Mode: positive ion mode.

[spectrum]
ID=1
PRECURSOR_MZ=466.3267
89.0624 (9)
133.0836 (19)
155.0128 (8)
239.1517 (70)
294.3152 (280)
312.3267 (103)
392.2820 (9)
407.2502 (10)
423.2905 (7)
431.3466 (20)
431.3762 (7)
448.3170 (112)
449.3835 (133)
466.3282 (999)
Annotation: C23H49NO6P+; most likely C23H48NO6P as [M+H]+. No structure assigned. Likely class: Glycerophospholipids. It comes off at 3.0 min.
Possible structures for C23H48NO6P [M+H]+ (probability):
CCCCCCCCC=CCCCCCCCCNCCOP(=O)(O)OCC(O)CO (in silico) (11%)
CCCCCCCCC=CCCCCCCCCC(CN)OP(=O)(O)OCC(O)CO (6%)
other (83%)
Fragment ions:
466.3282 = C23H49NO6P+ precursor
448.3170 = C23H47NO5P+ (H2O lost)
312.3267 = C20H42NO+ (C3H7O5P lost)
294.3152 = C20H40N+ (C3H9O6P lost)
239.1517 = C13H21NO3+•

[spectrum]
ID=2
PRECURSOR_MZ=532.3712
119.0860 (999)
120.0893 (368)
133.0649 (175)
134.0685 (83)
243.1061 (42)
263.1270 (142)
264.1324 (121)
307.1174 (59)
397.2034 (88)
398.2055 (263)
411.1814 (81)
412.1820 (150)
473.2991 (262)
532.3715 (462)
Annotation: C26H56NNaO6P+; most likely C26H56NO6P as [M+Na]+. No structure assigned. Another ion of the same compound would help confirm this. It comes off at 3.0 min.
Fragment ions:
532.3715 = C26H56NNaO6P+ precursor
473.2991 = C23H47NaO6P+ (C3H9N lost)
264.1324 = C9H24NNaO4P+
133.0649 = C9H9O+
119.0860 = C9H11+

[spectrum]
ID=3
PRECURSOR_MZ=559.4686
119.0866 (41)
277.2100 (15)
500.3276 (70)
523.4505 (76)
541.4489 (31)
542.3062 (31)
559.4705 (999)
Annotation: Neutral losses: 2 H2O to 523.4505. Small ions: 119.0866 C9H11+. No confident formula. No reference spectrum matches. It comes off at 3.0 min.

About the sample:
Method: positive mode
Run type: pooled QC
Title: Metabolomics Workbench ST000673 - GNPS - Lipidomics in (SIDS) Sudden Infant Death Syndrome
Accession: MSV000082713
